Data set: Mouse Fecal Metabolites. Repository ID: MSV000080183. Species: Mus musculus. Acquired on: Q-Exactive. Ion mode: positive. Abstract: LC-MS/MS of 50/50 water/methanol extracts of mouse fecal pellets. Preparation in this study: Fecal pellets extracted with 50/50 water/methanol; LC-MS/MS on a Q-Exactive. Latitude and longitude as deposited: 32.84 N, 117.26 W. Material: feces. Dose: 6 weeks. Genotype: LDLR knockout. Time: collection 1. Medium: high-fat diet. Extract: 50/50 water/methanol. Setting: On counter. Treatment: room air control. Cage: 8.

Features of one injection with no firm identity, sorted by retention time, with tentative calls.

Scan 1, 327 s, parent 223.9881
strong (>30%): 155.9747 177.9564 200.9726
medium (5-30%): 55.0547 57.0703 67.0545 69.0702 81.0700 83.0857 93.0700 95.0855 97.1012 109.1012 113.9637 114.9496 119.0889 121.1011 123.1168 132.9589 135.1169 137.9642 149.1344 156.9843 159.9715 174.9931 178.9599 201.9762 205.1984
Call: Reads as inorganic or metal-containing ion. (p = 0.80)

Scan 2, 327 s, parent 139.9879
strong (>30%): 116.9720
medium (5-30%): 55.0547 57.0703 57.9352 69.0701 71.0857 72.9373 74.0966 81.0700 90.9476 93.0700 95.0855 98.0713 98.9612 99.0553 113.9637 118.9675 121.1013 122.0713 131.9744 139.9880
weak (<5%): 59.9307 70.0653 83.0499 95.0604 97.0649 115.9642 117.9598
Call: Reads as inorganic or metal-containing ion. A better scan would help confirm this. (p = 0.78)

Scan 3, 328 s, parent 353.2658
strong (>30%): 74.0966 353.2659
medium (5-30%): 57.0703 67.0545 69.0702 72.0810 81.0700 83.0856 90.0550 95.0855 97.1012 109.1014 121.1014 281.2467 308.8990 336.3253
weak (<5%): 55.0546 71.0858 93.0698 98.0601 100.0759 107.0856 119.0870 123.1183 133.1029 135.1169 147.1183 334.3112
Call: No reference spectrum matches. Formula: undetermined. Small ions: 135.1169 C10H15+, 121.1014 C9H13+, 109.1014 C8H13+, 107.0856 C8H11+, 97.1012 C7H13+, 95.0855 C7H11+, 93.0698 C7H9+, 90.0550 C3H8NO2+, 83.0856 C6H11+, 81.0700 C6H9+, 74.0966 C4H12N+, 72.0810 C4H10N+, 71.0858 C5H11+, 69.0702 C5H9+, 67.0545 C5H7+, 57.0703 C4H9+, 55.0546 C4H7+.

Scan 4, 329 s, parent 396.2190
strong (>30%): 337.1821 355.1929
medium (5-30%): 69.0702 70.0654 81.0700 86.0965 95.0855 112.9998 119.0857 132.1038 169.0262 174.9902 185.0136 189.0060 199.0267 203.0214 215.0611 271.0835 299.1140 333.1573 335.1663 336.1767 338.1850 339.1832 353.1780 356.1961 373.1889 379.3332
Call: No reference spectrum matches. Formula: undetermined. Small ions: 119.0857 C9H11+, 95.0855 C7H11+, 86.0965 C5H12N+, 81.0700 C6H9+, 70.0654 C4H8N+, 69.0702 C5H9+. Often a marker: 86.0965 (leucine or isoleucine immonium), 70.0654 (proline immonium); isomers are possible.

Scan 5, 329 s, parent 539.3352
strong (>30%): 145.0860 [C7H13O3+]
medium (5-30%): 71.0494 [C4H7O+] 83.0856 [C6H11+] 146.0894 155.0104 [C3H8O5P+] 281.0778 [C10H18O7P+] 367.3205 [C23H43O3+]
weak (<5%): 57.0339 [C3H5O+] 57.0704 69.0701 [C5H9+] 81.0700 [C6H9+] 89.0597 [C4H9O2+] 95.0855 [C7H11+] 97.1012 [C7H13+] 98.9840 211.0365 368.3243
Call: Ion formula probably C26H52O9P+.

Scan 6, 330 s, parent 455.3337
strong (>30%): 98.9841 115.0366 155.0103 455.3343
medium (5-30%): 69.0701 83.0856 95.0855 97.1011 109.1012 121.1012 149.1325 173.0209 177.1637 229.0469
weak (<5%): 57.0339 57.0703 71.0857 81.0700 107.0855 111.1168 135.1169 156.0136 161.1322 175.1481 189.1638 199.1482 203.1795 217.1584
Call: Ion formula probably C24H48NaO6+.

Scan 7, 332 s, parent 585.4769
strong (>30%): 81.0700 [C6H9+] 95.0855 [C7H11+] 109.1013 [C8H13+] 279.2312 [C18H31O2+] 297.2416 [C18H33O3+]
medium (5-30%): 67.0546 [C5H7+] 69.0701 [C5H9+] 83.0856 [C6H11+] 93.0708 [C7H9+] 97.1011 [C7H13+] 107.0867 [C8H11+] 119.0855 [C9H11+] 121.1013 [C9H13+] 123.1168 [C9H15+] 133.1015 [C10H13+] 135.1169 [C10H15+] 137.1327 [C10H17+] 145.0880 147.1170 [C11H15+] 149.1343 159.1191 161.1324 [C12H17+] 217.1984 235.2089 243.2103 [C18H27+] 253.2196 261.2209 [C18H29O+] 280.2337
Call: Ion formula probably C34H65O7+. A better scan would help confirm this. (p = 0.59)

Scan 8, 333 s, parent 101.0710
strong (>30%): 59.0608 [C2H7N2+ loss of C2H2O]
medium (5-30%): 56.9652 60.0448 [C2H6NO+ loss of C2H3N] 101.0710 [precursor]
weak (<5%): 55.0547 56.0499 [C3H6N+ loss of CH3NO] 60.0812 72.0810
Call: C4H9N2O+; most likely C4H8N2O as [M+H]+. No structure assigned. (p = 0.79).
Candidates for C4H8N2O [M+H]+, with the chance of each: 0.19 N-(1-aminoethenyl)acetamide, C=C(N)NC(C)=O; 0.07 N-(methyliminomethyl)acetamide, CN=CNC(C)=O; 0.74 none of these

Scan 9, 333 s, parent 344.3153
strong (>30%): 57.0704 [C4H9+] 67.0546 [C5H7+] 69.0702 [C5H9+] 71.0857 [C5H11+] 81.0700 [C6H9+] 83.0856 [C6H11+] 93.0700 [C7H9+] 95.0855 [C7H11+] 97.1012 [C7H13+] 107.0856 [C8H11+] 109.1012 [C8H13+] 121.1027 133.1030 135.1170 [C10H15+] 173.1195 277.2150
medium (5-30%): 55.0550 [C4H7+] 85.1016 [C6H13+] 106.0875 119.0867 [C9H11+] 123.1181 [C9H15+] 125.0978 147.1186 149.1345 161.1345 173.1357 278.2222 279.2340
Call: Ion formula probably C20H42NO3+. (p = 0.78)

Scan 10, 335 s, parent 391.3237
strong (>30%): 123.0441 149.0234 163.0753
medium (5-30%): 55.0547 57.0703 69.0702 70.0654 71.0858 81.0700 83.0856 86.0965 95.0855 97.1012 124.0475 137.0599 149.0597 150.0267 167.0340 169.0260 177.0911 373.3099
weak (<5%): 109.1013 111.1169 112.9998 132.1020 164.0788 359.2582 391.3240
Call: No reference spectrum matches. Formula: undetermined. Small ions: 97.1012 C7H13+, 95.0855 C7H11+, 86.0965 C5H12N+, 83.0856 C6H11+, 81.0700 C6H9+, 71.0858 C5H11+, 70.0654 C4H8N+, 69.0702 C5H9+, 57.0703 C4H9+, 55.0547 C4H7+.

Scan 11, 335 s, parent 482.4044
strong (>30%): 89.0597 95.0855 [C7H11+] 133.0861
medium (5-30%): 57.0703 [C4H9+] 70.0654 71.0858 [C5H11+] 81.0700 [C6H9+] 85.1012 [C6H13+] 107.0855 [C8H11+] 109.1013 [C8H13+] 111.0805 [C7H11O+] 121.1013 [C9H13+] 133.1027 135.1170 [C10H15+] 147.1171 [C11H15+] 149.1325 [C11H17+] 155.0103 161.1325 [C12H17+] 163.1483 [C12H19+] 175.1480 [C13H19+] 177.1125 177.1638 [C13H21+] 189.1639 [C14H21+] 203.1797 [C15H23+] 215.1798 [C16H23+] 283.1746 [C12H27O7+] 423.3627 441.3730
Call: The ion is C25H56NO7+. Likely class: Organooxygen compounds. A better scan would help confirm this. (p = 0.96)

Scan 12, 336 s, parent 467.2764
strong (>30%): 155.0104 [C3H8O5P+] 313.2728 [C19H37O3+]
medium (5-30%): 57.0340 [C3H5O+] 57.0703 [C4H9+] 67.0546 [C5H7+] 69.0702 [C5H9+] 71.0858 [C5H11+] 81.0700 [C6H9+] 83.0856 [C6H11+] 85.1012 [C6H13+] 89.0597 [C4H9O2+] 95.0855 [C7H11+] 97.1013 [C7H13+] 98.9842 [H4O4P+] 109.1013 [C8H13+] 123.1169 [C9H15+] 137.0000 [C3H6O4P+] 144.0808 159.0918 188.0708 239.2372 [C16H31O+] 314.2761 449.2666 [C22H42O7P+ loss of H2O]
weak (<5%): 70.0654 84.0809 133.0861 313.2386 [C18H33O4+] 447.3456
Call: Ion formula probably C22H44O8P+. (p = 0.68)

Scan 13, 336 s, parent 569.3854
strong (>30%): 89.0597 127.0391 [C6H7O3+] 133.0861
medium (5-30%): 57.0703 [C4H9+] 81.0700 [C6H9+] 85.0284 [C4H5O2+] 95.0855 [C7H11+] 107.0868 [C8H11+] 109.1012 [C8H13+] 119.0858 [C9H11+] 121.1012 [C9H13+] 133.1029 135.1169 [C10H15+] 145.0497 [C6H9O4+] 147.1169 [C11H15+] 149.1326 [C11H17+] 159.1189 161.1346 173.1326 [C13H17+] 175.1479 [C13H19+] 177.1146 177.1639 [C13H21+] 189.1637 [C14H21+] 203.1464 203.1798 [C15H23+] 231.1746 [C16H23O+] 371.2276 407.3308 [C29H43O+]
Call: Ion formula probably C35H53O6+. (p = 0.74)

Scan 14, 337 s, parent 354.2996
strong (>30%): 72.0810 [C4H10N+] 90.0549 [C3H8NO2+] 115.0867 277.2154 [C18H29O2+ loss of C3H11NO]
medium (5-30%): 67.0545 [C5H7+] 69.0702 [C5H9+] 70.0654 [C4H8N+] 71.0857 [C5H11+] 72.0453 [C3H6NO+] 81.0700 [C6H9+] 83.0864 [C6H11+] 93.0698 [C7H9+] 95.0855 [C7H11+] 97.1011 [C7H13+] 99.0807 [C6H11O+] 100.0757 [C5H10NO+] 107.0856 [C8H11+] 109.1012 [C8H13+] 118.0862 [C5H12NO2+] 121.1012 [C9H13+] 135.1170 [C10H15+] 151.1117 [C10H15O+] 179.1430 [C12H19O+] 278.2188 308.9043 309.2412 [C19H33O3+ loss of C2H7N] 322.2741 [C20H36NO2+ loss of CH4O] 336.2951
Call: C21H40NO3+; most likely C21H39NO3 as [M+H]+. No structure assigned. (p = 0.97)

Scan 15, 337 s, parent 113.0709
strong (>30%): 70.0290 [C3H4NO+ loss of C2H5N] 70.0654 [C4H8N+ loss of HNCO] 83.0604 [C4H7N2+ loss of CH2O]
medium (5-30%): 54.0343 [C3H4N+ loss of C2H5NO] 60.0448 [C2H6NO+ loss of C3H3N] 68.0498 [C4H6N+ loss of CH3NO] 70.0528 71.0606 [C3H7N2+ loss of C2H2O] 72.0810 72.9373 84.0637 85.0760 [C4H9N2+ loss of CO] 89.0019 90.0006 90.9477 95.0603 [C5H7N2+ loss of H2O] 96.0079 96.0807 97.0761 98.0072 99.0060 113.0710 [precursor]
weak (<5%): 56.0500 [C3H6N+ loss of C2H3NO] 58.0656 [C3H8N+ loss of C2HNO] 59.0371 71.0292 72.0447 73.0762
Call: C5H9N2O+; most likely C5H8N2O as [M+H]+. No structure assigned. (p = 0.77)

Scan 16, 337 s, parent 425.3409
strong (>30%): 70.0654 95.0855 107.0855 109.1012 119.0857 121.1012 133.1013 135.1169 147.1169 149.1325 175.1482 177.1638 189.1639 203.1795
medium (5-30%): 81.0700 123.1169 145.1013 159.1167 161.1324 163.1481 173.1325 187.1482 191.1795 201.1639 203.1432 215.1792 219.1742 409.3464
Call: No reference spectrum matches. Formula: undetermined. Small ions: 173.1325 C13H17+, 163.1481 C12H19+, 161.1324 C12H17+, 159.1167 C12H15+, 149.1325 C11H17+, 147.1169 C11H15+, 145.1013 C11H13+, 135.1169 C10H15+, 133.1013 C10H13+, 123.1169 C9H15+, 121.1012 C9H13+, 119.0857 C9H11+, 109.1012 C8H13+, 107.0855 C8H11+, 95.0855 C7H11+, 81.0700 C6H9+, 70.0654 C4H8N+. Often a marker: 70.0654 (proline immonium); isomers are possible.

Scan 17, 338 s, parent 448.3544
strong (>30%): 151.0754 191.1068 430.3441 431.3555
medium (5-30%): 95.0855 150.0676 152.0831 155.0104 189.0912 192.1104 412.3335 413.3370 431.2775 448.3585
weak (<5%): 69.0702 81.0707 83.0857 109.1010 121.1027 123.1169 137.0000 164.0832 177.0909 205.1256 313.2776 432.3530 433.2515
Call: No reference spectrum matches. Ranked ion formulas (unconfirmed): C26H46N3O3+ (score 0.39, explains 74%); C24H51NO4P+ (score 0.32, explains 80%). Neutral losses: H2O to 430.3441, 2 H2O to 412.3335. Small ions: 95.0855 C7H11+.

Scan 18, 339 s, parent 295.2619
strong (>30%): 55.0547 [C4H7+] 57.0703 [C4H9+] 67.0545 [C5H7+] 69.0701 [C5H9+] 81.0700 [C6H9+] 83.0856 [C6H11+] 93.0698 [C7H9+] 95.0855 [C7H11+] 97.1011 [C7H13+] 107.0855 [C8H11+] 109.1012 [C8H13+] 111.1168 [C8H15+] 119.0856 [C9H11+] 121.1012 [C9H13+] 123.1168 [C9H15+] 133.1013 [C10H13+] 135.1169 [C10H15+] 147.1169 [C11H15+] 149.1325 [C11H17+] 161.1324 [C12H17+] 245.2260 [C18H29+ loss of CH6O2] 263.2364 [C18H31O+ loss of CH4O]
medium (5-30%): 71.0858 [C5H11+] 105.0699 [C8H9+] 163.1480 [C12H19+] 175.1481 189.1638 246.2294
Call: Tentatively the lipid FA 18:1;O methyl ester (C19H36O3, [M+H-H2O]+). (p = 0.66)

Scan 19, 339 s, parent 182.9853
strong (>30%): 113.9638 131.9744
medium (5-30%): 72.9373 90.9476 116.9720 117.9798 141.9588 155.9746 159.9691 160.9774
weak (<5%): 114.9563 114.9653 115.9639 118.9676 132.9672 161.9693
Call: Reads as inorganic or metal-containing ion. (p = 0.80)
